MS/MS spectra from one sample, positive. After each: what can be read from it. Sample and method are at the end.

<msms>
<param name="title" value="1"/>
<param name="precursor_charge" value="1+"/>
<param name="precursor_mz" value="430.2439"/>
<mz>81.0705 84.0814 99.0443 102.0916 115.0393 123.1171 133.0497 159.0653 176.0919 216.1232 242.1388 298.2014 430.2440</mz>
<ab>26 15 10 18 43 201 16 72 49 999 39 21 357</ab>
<ion>"" "" "" "" "C5H7O3+" "C9H15+" "" "C7H11O4+" "C7H14NO4+" "C10H18NO4+" "" "" "C21H36NO8+ (precursor)"</ion>
</msms>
[M+H]+ of C21H35NO8, probably COC(=O)CCC(=O)OCCN1C(C)(C)CC(OC(=O)CCC(=O)OC)CC1(C)C. (p = 0.77). Observed at 4.5 min.
Ranked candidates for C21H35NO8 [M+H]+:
- COC(=O)CCC(=O)OCCN1C(C)(C)CC(OC(=O)CCC(=O)OC)CC1(C)C: 0.77
- something else: 0.23

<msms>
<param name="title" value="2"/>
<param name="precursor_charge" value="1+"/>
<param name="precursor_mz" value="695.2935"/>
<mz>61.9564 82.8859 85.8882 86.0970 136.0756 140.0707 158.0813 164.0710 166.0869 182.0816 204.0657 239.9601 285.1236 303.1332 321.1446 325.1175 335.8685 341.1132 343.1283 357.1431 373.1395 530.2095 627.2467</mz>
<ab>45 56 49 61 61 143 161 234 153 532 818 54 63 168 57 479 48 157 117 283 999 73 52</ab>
<ion>"" "" "" "C5H12N+" "C8H10NO+" "C7H10NO2+" "C7H12NO3+" "C9H10NO2+" "C9H12NO2+" "C9H12NO3+" "C11H10NO3+" "" "C16H17N2O3+" "" "C16H21N2O5+" "" "" "C18H17N2O5+" "" "C16H23NO8+•" "C19H21N2O6+" "C33H28N3O4+ loss of C2H15NO7" "C34H35N4O8+ loss of CH8O3"</ion>
</msms>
C35H43N4O11+; most likely C35H42N4O11 as [M+H]+. No structure assigned. Likely class: Tetrapyrroles and derivatives. This scan alone may not settle the call. (p = 0.84). Observed at 4.6 min.

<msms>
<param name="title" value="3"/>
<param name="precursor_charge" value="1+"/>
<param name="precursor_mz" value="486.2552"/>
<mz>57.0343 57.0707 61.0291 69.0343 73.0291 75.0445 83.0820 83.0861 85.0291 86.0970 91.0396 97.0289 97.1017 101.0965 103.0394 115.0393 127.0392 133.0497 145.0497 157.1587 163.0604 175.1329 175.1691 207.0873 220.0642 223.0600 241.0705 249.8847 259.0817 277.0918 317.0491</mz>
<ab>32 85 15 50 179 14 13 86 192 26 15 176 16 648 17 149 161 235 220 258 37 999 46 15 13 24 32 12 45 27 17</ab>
<ion>"" "C4H9+" "" "C4H5O+" "C3H5O2+" "" "" "C6H11+" "C4H5O2+" "" "" "C5H5O2+" "" "C6H13O+" "" "C5H7O3+" "C6H7O3+" "C5H9O4+" "C6H9O4+" "C10H21O+" "" "C9H19O3+" "C10H23O2+" "" "" "" "" "" "C11H15O7+" "" ""</ion>
</msms>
Tentative composition C20H40NO12+. This ion alone may not settle the call. (p = 0.69). Observed at 4.5 min.

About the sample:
Species named by the depositors: Viridiplantae
MS platform: Orbitrap Fusion
This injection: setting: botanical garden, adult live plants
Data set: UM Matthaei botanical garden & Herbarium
